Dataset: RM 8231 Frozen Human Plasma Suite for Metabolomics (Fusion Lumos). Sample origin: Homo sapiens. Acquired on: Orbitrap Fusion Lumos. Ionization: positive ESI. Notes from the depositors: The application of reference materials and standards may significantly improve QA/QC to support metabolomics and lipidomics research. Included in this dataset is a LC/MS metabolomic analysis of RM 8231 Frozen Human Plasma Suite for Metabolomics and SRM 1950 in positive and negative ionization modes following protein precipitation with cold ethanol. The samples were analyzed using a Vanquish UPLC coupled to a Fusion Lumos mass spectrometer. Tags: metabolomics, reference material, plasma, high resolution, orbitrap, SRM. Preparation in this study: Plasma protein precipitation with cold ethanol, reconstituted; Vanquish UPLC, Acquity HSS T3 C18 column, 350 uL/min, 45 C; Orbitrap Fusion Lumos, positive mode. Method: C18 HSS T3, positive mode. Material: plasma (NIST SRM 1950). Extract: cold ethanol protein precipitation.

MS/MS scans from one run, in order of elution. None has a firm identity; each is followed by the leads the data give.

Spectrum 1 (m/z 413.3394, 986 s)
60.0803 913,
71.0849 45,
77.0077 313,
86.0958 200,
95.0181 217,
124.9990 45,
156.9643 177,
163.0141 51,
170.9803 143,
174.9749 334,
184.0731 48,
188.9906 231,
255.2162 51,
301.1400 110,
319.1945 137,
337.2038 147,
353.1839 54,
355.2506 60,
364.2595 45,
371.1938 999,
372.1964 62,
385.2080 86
Small ions: 86.0958 C5H12N+, 60.0803 C3H10N+.

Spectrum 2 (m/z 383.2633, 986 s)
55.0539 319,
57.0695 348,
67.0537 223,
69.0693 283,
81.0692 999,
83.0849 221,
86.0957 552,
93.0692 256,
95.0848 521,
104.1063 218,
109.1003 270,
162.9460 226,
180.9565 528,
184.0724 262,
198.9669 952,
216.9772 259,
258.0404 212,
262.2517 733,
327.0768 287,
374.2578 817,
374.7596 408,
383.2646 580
Small ions: 109.1003 C8H13+, 104.1063 C5H14NO+, 95.0848 C7H11+, 93.0692 C7H9+, 86.0957 C5H12N+, 83.0849 C6H11+, 81.0692 C6H9+, 69.0693 C5H9+, 67.0537 C5H7+, 57.0695 C4H9+, 55.0539 C4H7+. Often a marker: 104.1063 (choline); isomers are possible.

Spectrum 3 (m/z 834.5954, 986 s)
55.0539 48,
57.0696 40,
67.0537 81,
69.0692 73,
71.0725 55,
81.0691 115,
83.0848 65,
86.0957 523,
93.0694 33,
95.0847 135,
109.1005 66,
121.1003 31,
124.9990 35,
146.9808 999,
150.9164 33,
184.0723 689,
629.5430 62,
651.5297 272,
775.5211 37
Likely formula C46H86NO8P ([M+Na]+, ion C46H86NNaO8P+). Likely class: Glycerophospholipids.
Assigned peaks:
55.0539 C4H7+
57.0696 C4H9+
67.0537 C5H7+
69.0692 C5H9+
81.0691 C6H9+
83.0848 C6H11+
86.0957 C5H12N+
95.0847 C7H11+
109.1005 C8H13+
146.9808 C2H5NaO4P+
629.5430 C39H74NaO4+

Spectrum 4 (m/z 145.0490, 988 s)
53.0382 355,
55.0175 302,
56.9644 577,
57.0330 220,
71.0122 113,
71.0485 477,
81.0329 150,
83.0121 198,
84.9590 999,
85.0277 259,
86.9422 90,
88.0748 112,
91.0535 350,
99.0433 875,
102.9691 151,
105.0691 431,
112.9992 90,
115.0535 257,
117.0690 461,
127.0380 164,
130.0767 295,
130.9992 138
Ion formula C6H9O4+; adduct and structure open.

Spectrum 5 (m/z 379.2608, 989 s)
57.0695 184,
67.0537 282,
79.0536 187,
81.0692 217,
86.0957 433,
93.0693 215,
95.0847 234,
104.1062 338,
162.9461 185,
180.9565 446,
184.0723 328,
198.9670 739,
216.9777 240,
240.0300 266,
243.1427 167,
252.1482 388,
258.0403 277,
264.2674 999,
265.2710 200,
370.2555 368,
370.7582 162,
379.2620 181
Small ions: 104.1062 C5H14NO+, 95.0847 C7H11+, 93.0693 C7H9+, 86.0957 C5H12N+, 81.0692 C6H9+, 79.0536 C6H7+, 67.0537 C5H7+, 57.0695 C4H9+. Often a marker: 104.1062 (choline); isomers are possible.

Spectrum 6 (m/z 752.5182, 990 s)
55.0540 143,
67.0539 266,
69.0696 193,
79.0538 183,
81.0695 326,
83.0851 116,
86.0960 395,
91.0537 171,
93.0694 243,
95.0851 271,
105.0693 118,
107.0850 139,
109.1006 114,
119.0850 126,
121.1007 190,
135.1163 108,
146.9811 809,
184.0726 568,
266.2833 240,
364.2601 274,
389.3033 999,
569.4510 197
A weak lead: PC 32:2, C40H76NO8P, [M+Na]+. A better scan would help confirm this.
Assigned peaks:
55.0540 C4H7+
67.0539 C5H7+
69.0696 C5H9+
79.0538 C6H7+
81.0695 C6H9+
83.0851 C6H11+
86.0960 C5H12N+
91.0537 C7H7+
93.0694 C7H9+
95.0851 C7H11+
105.0693 C8H9+
107.0850 C8H11+
109.1006 C8H13+
119.0850 C9H11+
121.1007 C9H13+
135.1163 C10H15+
146.9811 C2H5NaO4P+
266.2833 C18H36N+
364.2601 C25H34NO+
389.3033 C25H41O3+

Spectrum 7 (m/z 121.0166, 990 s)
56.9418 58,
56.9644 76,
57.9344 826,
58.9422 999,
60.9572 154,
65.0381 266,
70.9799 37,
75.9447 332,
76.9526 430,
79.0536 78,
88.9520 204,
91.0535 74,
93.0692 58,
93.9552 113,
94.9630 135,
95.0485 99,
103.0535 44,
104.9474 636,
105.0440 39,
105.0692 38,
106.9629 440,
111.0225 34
Reads as inorganic or metal-containing ion.

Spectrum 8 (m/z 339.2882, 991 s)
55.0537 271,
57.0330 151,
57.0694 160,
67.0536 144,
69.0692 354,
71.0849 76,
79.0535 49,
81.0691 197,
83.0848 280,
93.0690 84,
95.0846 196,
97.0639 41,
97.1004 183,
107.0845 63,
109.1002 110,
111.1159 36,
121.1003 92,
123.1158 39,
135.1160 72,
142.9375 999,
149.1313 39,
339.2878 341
Ion formula C21H39O3+; adduct and structure open. Likely class: Glycerolipids. May be an in-source fragment.
Assigned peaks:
55.0537 C4H7+
57.0330 C3H5O+
57.0694 C4H9+
67.0536 C5H7+
69.0692 C5H9+
71.0849 C5H11+
79.0535 C6H7+
81.0691 C6H9+
83.0848 C6H11+
93.0690 C7H9+
95.0846 C7H11+
97.0639 C6H9O+
97.1004 C7H13+
107.0845 C8H11+
109.1002 C8H13+
121.1003 C9H13+
135.1160 C10H15+
339.2878 C21H39O3+ (precursor)

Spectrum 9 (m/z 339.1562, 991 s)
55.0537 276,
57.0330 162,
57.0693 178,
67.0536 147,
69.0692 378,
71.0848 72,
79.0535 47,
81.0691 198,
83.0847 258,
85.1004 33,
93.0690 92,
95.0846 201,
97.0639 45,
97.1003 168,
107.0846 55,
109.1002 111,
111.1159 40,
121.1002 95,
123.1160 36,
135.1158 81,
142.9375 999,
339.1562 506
Formula candidates: C15H32O2PS2+ (score 0.11, explains 100%). Small ions: 135.1158 C10H15+, 121.1002 C9H13+, 109.1002 C8H13+, 107.0846 C8H11+, 97.1003 C7H13+, 95.0846 C7H11+, 93.0690 C7H9+, 83.0847 C6H11+, 81.0691 C6H9+, 71.0848 C5H11+, 69.0692 C5H9+, 67.0536 C5H7+, 57.0693 C4H9+, 57.0330 C3H5O+, 55.0537 C4H7+.

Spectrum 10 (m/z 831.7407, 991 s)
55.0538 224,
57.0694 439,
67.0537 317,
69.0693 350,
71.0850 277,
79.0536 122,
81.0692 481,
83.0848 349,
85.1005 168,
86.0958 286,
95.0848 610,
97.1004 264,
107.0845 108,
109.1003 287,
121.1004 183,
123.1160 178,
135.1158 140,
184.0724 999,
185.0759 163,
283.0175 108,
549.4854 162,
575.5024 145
Small ions: 135.1158 C10H15+, 123.1160 C9H15+, 121.1004 C9H13+, 109.1003 C8H13+, 107.0845 C8H11+, 97.1004 C7H13+, 95.0848 C7H11+, 86.0958 C5H12N+, 85.1005 C6H13+, 83.0848 C6H11+, 81.0692 C6H9+, 79.0536 C6H7+, 71.0850 C5H11+, 69.0693 C5H9+, 67.0537 C5H7+, 57.0694 C4H9+, 55.0538 C4H7+.

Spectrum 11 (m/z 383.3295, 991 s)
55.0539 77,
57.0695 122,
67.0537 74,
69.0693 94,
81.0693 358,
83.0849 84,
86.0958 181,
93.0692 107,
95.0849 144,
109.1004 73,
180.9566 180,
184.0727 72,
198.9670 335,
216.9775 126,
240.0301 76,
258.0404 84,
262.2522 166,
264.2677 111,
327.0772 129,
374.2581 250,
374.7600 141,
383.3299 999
Small ions: 109.1004 C8H13+, 95.0849 C7H11+, 93.0692 C7H9+, 86.0958 C5H12N+, 83.0849 C6H11+, 81.0693 C6H9+, 69.0693 C5H9+, 67.0537 C5H7+, 57.0695 C4H9+, 55.0539 C4H7+.

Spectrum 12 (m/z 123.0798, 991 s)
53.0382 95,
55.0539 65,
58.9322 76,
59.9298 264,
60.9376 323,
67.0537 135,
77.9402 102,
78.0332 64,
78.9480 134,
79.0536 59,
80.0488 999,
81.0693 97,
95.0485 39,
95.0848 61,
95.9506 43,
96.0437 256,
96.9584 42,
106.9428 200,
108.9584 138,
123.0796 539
Likely formula C8H10O ([M+H]+, ion C8H11O+). Much of the strong signal is not assigned to this ion.

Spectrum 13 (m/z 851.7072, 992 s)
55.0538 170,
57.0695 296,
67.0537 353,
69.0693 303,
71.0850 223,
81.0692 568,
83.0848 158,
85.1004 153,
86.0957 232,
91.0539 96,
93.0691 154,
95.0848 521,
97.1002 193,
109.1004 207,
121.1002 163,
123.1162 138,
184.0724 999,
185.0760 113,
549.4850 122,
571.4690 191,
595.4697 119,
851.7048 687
Small ions: 123.1162 C9H15+, 121.1002 C9H13+, 109.1004 C8H13+, 97.1002 C7H13+, 95.0848 C7H11+, 93.0691 C7H9+, 91.0539 C7H7+, 86.0957 C5H12N+, 85.1004 C6H13+, 83.0848 C6H11+, 81.0692 C6H9+, 71.0850 C5H11+, 69.0693 C5H9+, 67.0537 C5H7+, 57.0695 C4H9+, 55.0538 C4H7+.

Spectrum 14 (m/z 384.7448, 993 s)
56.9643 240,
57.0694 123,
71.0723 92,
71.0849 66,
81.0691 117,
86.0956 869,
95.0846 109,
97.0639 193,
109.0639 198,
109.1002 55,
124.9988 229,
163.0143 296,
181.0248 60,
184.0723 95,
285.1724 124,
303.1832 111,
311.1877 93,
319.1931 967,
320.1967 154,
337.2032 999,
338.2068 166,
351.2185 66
Small ions: 109.1002 C8H13+, 109.0639 C7H9O+, 97.0639 C6H9O+, 95.0846 C7H11+, 86.0956 C5H12N+, 81.0691 C6H9+, 71.0849 C5H11+, 57.0694 C4H9+.

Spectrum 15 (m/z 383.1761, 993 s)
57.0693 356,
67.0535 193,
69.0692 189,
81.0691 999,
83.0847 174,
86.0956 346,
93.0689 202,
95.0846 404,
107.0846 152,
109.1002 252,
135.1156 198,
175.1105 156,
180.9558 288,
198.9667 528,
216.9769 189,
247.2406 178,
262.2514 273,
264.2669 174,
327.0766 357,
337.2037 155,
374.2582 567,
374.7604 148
Small ions: 135.1156 C10H15+, 109.1002 C8H13+, 107.0846 C8H11+, 95.0846 C7H11+, 93.0689 C7H9+, 86.0956 C5H12N+, 83.0847 C6H11+, 81.0691 C6H9+, 69.0692 C5H9+, 67.0535 C5H7+, 57.0693 C4H9+.
